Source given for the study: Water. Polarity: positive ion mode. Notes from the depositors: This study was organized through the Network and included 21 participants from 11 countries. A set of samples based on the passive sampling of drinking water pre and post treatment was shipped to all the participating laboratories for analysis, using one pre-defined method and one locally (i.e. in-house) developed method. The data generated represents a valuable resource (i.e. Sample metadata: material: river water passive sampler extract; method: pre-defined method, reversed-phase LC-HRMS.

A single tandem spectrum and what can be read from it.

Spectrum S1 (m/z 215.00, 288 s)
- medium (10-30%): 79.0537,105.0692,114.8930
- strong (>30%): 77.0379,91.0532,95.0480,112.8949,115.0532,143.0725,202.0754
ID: Formula: undetermined. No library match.
